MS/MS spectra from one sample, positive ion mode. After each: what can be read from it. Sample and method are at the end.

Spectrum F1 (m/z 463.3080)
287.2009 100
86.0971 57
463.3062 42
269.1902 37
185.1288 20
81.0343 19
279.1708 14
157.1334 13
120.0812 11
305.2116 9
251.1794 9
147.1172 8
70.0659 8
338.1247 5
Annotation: Fragments with one fitting formula: 147.1172 C11H15+, 120.0812 C8H10N+, 86.0971 C5H12N+, 81.0343 C5H5O+, 70.0659 C4H8N+. No formula scored well. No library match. Retention time: 3.1 min.

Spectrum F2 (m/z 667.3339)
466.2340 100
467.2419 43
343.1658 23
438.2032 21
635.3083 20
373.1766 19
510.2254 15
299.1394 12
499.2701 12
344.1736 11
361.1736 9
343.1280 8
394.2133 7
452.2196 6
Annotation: Mass differences fit CH4O to 635.3083. No formula scored well. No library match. Retention time: 3.1 min.

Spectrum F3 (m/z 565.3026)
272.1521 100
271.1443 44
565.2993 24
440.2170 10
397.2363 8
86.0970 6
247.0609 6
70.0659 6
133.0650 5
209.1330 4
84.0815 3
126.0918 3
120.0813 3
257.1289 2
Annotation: Ion formula probably C31H41N4O6+. Retention time: 3.2 min.
Assigned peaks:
m/z 565.2993 C31H41N4O6+ (precursor)
m/z 272.1521 C16H20N2O2+•
m/z 271.1443 C16H19N2O2+
m/z 247.0609 C13H11O5+
m/z 133.0650 C9H9O+
m/z 86.0970 C5H12N+
m/z 70.0659 C4H8N+

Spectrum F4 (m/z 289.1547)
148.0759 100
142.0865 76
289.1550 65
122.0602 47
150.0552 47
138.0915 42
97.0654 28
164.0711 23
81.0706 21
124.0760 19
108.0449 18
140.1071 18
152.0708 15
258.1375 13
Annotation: C16H21N2O3+; most likely C16H20N2O3 as [M+H]+. No structure assigned. Retention time: 3.2 min.
Assigned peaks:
m/z 289.1550 C16H21N2O3+ (precursor)
m/z 258.1375 C15H18N2O2+•
m/z 164.0711 C9H10NO2+
m/z 152.0708 C8H10NO2+
m/z 150.0552 C8H8NO2+
m/z 148.0759 C9H10NO+
m/z 142.0865 C7H12NO2+
m/z 140.1071 C8H14NO+
m/z 138.0915 C8H12NO+
m/z 124.0760 C7H10NO+
m/z 122.0602 C7H8NO+
m/z 108.0449 C6H6NO+
m/z 97.0654 C6H9O+
m/z 81.0706 C6H9+

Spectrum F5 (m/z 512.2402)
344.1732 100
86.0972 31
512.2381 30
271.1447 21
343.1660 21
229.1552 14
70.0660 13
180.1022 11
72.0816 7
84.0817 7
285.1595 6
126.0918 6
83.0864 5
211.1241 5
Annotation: Fragments with one fitting formula: 126.0918 C7H12NO+, 86.0972 C5H12N+, 83.0864 C6H11+, 72.0816 C4H10N+, 70.0660 C4H8N+. No formula scored well. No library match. Retention time: 3.2 min.

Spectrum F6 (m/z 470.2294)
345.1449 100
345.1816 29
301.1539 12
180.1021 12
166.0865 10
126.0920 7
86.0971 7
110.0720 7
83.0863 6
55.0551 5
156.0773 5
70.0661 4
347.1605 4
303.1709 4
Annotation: Fragments with one fitting formula: 126.0920 C7H12NO+, 110.0720 C5H8N3+, 86.0971 C5H12N+, 83.0863 C6H11+. Candidate ion formulas, none certain: C25H32N3O6+, score 0.40. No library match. Retention time: 3.2 min.

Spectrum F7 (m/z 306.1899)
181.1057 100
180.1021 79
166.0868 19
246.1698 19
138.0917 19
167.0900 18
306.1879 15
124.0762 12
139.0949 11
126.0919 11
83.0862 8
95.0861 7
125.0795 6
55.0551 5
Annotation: Ion formula probably C17H25N2O3+. The selected precursor is its M+1 isotope peak. Retention time: 3.2 min.

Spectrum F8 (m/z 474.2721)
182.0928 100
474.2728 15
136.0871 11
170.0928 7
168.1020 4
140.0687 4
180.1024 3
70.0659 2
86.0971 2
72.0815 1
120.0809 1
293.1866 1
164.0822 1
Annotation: Fragments with one fitting formula: 170.0928 C7H12N3O2+, 136.0871 C7H10N3+. No formula scored well. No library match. Retention time: 3.2 min.

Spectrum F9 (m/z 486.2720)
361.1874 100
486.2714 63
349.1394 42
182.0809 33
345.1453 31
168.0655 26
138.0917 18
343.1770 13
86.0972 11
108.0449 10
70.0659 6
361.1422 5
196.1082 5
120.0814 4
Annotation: Fragments with one fitting formula: 138.0917 C8H12NO+, 108.0449 C6H6NO+, 86.0972 C5H12N+, 70.0659 C4H8N+. No formula scored well. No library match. Retention time: 3.2 min.

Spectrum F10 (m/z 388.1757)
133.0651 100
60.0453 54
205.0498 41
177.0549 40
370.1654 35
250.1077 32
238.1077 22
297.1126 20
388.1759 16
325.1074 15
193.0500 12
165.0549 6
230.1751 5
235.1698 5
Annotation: Ion formula probably C21H26NO6+. Retention time: 3.2 min.
Assigned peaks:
m/z 388.1759 C21H26NO6+ (precursor)
m/z 370.1654 C21H24NO5+
m/z 325.1074 C19H17O5+
m/z 297.1126 C18H17O4+
m/z 250.1077 C13H16NO4+
m/z 238.1077 C12H16NO4+
m/z 235.1698 C15H23O2+
m/z 205.0498 C11H9O4+
m/z 193.0500 C10H9O4+
m/z 177.0549 C10H9O3+
m/z 165.0549 C9H9O3+
m/z 133.0651 C9H9O+
m/z 60.0453 C2H6NO+

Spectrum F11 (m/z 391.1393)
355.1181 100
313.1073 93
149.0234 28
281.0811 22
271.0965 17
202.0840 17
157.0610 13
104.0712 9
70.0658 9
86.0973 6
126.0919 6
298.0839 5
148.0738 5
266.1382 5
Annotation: C20H23O8+; most likely C20H22O8 as [M+H]+. No structure assigned. This scan alone may not settle the call. Retention time: 3.2 min.
Assigned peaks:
m/z 355.1181 C20H19O6+
m/z 313.1073 C18H17O5+
m/z 281.0811 C17H13O4+
m/z 271.0965 C16H15O4+
m/z 149.0234 C8H5O3+

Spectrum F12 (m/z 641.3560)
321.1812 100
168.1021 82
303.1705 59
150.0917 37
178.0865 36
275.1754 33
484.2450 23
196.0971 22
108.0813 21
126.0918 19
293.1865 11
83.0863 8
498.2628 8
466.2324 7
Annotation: Ion formula probably C34H49N4O8+. This ion alone may not settle the call. Retention time: 3.3 min.
Assigned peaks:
m/z 484.2450 C26H34N3O6+
m/z 321.1812 C17H25N2O4+
m/z 303.1705 C17H23N2O3+
m/z 293.1865 C16H25N2O3+
m/z 275.1754 C16H23N2O2+
m/z 196.0971 C10H14NO3+
m/z 178.0865 C10H12NO2+
m/z 168.1021 C9H14NO2+
m/z 150.0917 C9H12NO+
m/z 126.0918 C7H12NO+
m/z 108.0813 C7H10N+
m/z 83.0863 C6H11+

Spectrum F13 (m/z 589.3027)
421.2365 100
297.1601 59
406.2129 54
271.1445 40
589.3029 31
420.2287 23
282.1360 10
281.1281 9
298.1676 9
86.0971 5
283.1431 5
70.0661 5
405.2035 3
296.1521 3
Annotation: C33H41N4O6+; most likely C33H40N4O6 as [M+H]+. No structure assigned. Class: Tetrapyrroles and derivatives. Retention time: 3.3 min.
Assigned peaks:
m/z 589.3029 C33H41N4O6+ (precursor)
m/z 421.2365 C25H31N3O3+•
m/z 420.2287 C25H30N3O3+
m/z 406.2129 C24H28N3O3+
m/z 297.1601 C18H21N2O2+
m/z 271.1445 C16H19N2O2+
m/z 86.0971 C5H12N+
m/z 70.0661 C4H8N+
Ranked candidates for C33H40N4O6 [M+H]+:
C=CC1=C(C)C(CC2=NC(=Cc3[nH]c(CC4NC(=O)C(C)=C4CC)c(C)c3CCC(=O)O)C(CCC(=O)O)=C2C)NC1=O 0.15
none of these 0.85

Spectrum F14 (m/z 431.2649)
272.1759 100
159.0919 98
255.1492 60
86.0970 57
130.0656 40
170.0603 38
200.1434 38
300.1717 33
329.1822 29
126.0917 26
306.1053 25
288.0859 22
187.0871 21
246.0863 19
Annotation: Fragments with one fitting formula: 159.0919 C10H11N2+, 130.0656 C9H8N+, 126.0917 C7H12NO+, 86.0970 C5H12N+. No formula scored well. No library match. Retention time: 3.3 min.

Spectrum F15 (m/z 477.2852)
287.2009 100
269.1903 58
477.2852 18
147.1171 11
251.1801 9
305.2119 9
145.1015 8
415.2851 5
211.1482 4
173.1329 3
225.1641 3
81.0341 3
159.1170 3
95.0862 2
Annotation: C27H41O7+; most likely C27H40O7 as [M+H]+. No structure assigned. Retention time: 3.3 min.
Assigned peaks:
m/z 477.2852 C27H41O7+ (precursor)
m/z 415.2851 C26H39O4+
m/z 305.2119 C19H29O3+
m/z 287.2009 C19H27O2+
m/z 269.1903 C19H25O+
m/z 251.1801 C19H23+
m/z 147.1171 C11H15+
m/z 145.1015 C11H13+

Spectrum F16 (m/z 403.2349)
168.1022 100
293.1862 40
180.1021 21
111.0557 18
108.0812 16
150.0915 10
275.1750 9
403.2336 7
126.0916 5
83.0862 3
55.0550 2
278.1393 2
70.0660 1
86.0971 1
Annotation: Ion formula probably C21H31N4O4+. Retention time: 3.3 min.
Assigned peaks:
m/z 403.2336 C21H31N4O4+ (precursor)
m/z 293.1862 C16H25N2O3+
m/z 180.1021 C10H14NO2+
m/z 168.1022 C9H14NO2+
m/z 150.0915 C9H12NO+
m/z 126.0916 C7H12NO+
m/z 111.0557 C5H7N2O+
m/z 108.0812 C7H10N+

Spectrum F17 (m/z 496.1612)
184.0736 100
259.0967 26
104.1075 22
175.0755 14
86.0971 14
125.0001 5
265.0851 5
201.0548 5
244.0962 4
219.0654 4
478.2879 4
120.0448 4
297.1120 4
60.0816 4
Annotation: Fragments with one fitting formula: 104.1075 C5H14NO+, 86.0971 C5H12N+. No formula scored well. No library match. Retention time: 3.3 min.

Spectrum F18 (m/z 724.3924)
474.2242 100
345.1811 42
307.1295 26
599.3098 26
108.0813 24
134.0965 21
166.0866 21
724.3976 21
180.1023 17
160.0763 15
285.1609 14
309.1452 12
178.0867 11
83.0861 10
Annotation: Ion formula probably C38H54N5O9+. Retention time: 3.3 min.
Assigned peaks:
m/z 724.3976 C38H54N5O9+ (precursor)
m/z 599.3098 C31H43N4O8+
m/z 474.2242 C24H32N3O7+
m/z 345.1811 C19H25N2O4+
m/z 309.1452 C15H21N2O5+
m/z 307.1295 C15H19N2O5+
m/z 285.1609 C17H21N2O2+
m/z 180.1023 C10H14NO2+
m/z 178.0867 C10H12NO2+
m/z 166.0866 C9H12NO2+
m/z 160.0763 C10H10NO+
m/z 134.0965 C9H12N+
m/z 108.0813 C7H10N+
m/z 83.0861 C6H11+

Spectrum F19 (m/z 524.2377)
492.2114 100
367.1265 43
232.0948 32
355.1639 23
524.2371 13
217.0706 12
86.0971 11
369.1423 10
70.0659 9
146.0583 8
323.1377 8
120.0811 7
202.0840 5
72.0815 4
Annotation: Mass differences fit CH4O to 492.2114. Fragments with one fitting formula: 120.0811 C8H10N+, 86.0971 C5H12N+, 70.0659 C4H8N+. Candidate ion formulas, none certain: C26H35N3NaO7+, score 0.08. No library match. Retention time: 3.3 min.

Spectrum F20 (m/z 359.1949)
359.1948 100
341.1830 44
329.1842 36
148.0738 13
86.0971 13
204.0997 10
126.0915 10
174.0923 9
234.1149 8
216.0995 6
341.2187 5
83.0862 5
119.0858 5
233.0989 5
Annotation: C18H28N2NaO4+; most likely C18H28N2O4 as [M+Na]+. No structure assigned. This scan alone may not settle the call. Retention time: 3.3 min.
Assigned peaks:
m/z 359.1948 C18H28N2NaO4+ (precursor)
m/z 329.1842 C17H26N2NaO3+
m/z 216.0995 C11H15NNaO2+
m/z 204.0997 C10H15NNaO2+
m/z 174.0923 C11H12NO+
m/z 148.0738 C7H11NNaO+
m/z 126.0915 C7H12NO+
m/z 119.0858 C9H11+
m/z 86.0971 C5H12N+
m/z 83.0862 C6H11+

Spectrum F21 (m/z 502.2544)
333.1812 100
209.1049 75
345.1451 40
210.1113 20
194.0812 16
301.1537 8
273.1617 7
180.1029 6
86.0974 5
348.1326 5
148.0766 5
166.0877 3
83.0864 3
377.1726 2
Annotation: Candidate ion formulas, none certain: C22H42NNaO8P+, score 0.10. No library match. Retention time: 3.3 min.

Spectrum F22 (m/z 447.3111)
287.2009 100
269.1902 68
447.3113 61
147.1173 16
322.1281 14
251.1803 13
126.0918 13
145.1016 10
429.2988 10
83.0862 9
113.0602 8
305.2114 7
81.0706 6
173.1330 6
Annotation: C27H43O5+; most likely C27H42O5 as [M+H]+. No structure assigned. Class: Steroids and steroid derivatives. Retention time: 3.4 min.
Assigned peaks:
m/z 447.3113 C27H43O5+ (precursor)
m/z 305.2114 C19H29O3+
m/z 287.2009 C19H27O2+
m/z 269.1902 C19H25O+
m/z 173.1330 C13H17+
m/z 147.1173 C11H15+
m/z 145.1016 C11H13+
m/z 113.0602 C6H9O2+
m/z 83.0862 C6H11+
m/z 81.0706 C6H9+

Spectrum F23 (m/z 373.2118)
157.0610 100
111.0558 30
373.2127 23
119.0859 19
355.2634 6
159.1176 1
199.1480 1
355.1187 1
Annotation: Candidate ion formulas, none certain: C21H29N2O4+, score 0.57. Top candidate: [M+H]+ of C21H28N2O4. If C21H29N2O4+: assigned ions: 157.0610 C6H9N2O3+, 119.0859 C9H11+, 111.0558 C5H7N2O+. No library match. Retention time: 3.4 min.

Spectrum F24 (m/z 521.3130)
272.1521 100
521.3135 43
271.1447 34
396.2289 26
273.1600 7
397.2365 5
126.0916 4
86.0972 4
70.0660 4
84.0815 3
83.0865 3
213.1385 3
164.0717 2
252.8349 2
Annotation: Candidate ion formulas, none certain: C30H41N4O4+, score 0.12. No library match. Retention time: 3.4 min.

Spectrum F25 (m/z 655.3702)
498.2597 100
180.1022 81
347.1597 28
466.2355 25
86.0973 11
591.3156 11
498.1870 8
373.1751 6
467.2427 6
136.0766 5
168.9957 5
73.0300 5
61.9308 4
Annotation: Ion formula probably C35H51N4O8+. Retention time: 3.4 min.
Assigned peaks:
m/z 498.2597 C27H36N3O6+
m/z 498.1870 C25H28N3O8+
m/z 466.2355 C26H32N3O5+
m/z 347.1597 C15H25NO8+•
m/z 180.1022 C10H14NO2+
m/z 136.0766 C8H10NO+
m/z 86.0973 C5H12N+

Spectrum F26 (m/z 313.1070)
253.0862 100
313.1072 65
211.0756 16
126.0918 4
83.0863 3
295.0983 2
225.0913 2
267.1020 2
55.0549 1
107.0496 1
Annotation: Ion formula probably C18H17O5+. Retention time: 3.4 min.
Assigned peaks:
m/z 313.1072 C18H17O5+ (precursor)
m/z 253.0862 C16H13O3+
m/z 211.0756 C14H11O2+
Ranked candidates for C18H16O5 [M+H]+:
Combretastatin D-1, O=C1CCc2ccc(O)c(c2)Oc2ccc(cc2)C2OC2CO1 0.26
O=C1CCc2ccc(O)c(c2)Oc2cccc(c2)C2OC2CO1 0.04
none of these 0.70

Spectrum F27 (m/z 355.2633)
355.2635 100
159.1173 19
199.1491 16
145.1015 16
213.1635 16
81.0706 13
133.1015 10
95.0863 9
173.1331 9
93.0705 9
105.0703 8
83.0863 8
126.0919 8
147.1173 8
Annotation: Fragments with one fitting formula: 173.1331 C13H17+, 159.1173 C12H15+, 147.1173 C11H15+, 145.1015 C11H13+, 133.1015 C10H13+, 126.0919 C7H12NO+, 105.0703 C8H9+, 95.0863 C7H11+, 93.0705 C7H9+, 83.0863 C6H11+, 81.0706 C6H9+. No formula scored well. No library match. Retention time: 3.5 min.

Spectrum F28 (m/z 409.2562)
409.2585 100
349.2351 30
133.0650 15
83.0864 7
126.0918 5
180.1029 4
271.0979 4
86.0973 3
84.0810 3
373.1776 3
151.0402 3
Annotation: Mass differences fit C2H4O2 to 349.2351. Fragments with one fitting formula: 126.0918 C7H12NO+, 86.0973 C5H12N+, 84.0810 C5H10N+, 83.0864 C6H11+. No formula scored well. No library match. Retention time: 3.5 min.

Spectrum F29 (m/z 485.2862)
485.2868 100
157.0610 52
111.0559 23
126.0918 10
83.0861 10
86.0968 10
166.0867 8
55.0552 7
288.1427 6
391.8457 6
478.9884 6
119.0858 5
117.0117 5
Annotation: Ion formula probably C24H41N2O8+. This scan alone may not settle the call. Retention time: 3.5 min.
Assigned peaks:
m/z 485.2868 C24H41N2O8+ (precursor)
m/z 166.0867 C9H12NO2+
m/z 157.0610 C6H9N2O3+
m/z 126.0918 C7H12NO+
m/z 119.0858 C9H11+
m/z 111.0559 C5H7N2O+
m/z 86.0968 C5H12N+
m/z 83.0861 C6H11+
m/z 55.0552 C4H7+

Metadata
Source: Homo sapiens
Mass spectrometer: Q Exactive
Study design: Pilot study of an anti-inflammatory diet in patients with active rheumatoid arthritis. Plasma and fecal samples were collected from each patient at three time points (T1, T2, T3) during the diet. Food items and blanks were also run.
Run details: treatment: anti-inflammatory diet; method: C18 reverse phase, ESI positive, Q Exactive; time: visit T3; material: feces; extract: methanol-water (1:1); clinical group: rheumatoid arthritis
Title: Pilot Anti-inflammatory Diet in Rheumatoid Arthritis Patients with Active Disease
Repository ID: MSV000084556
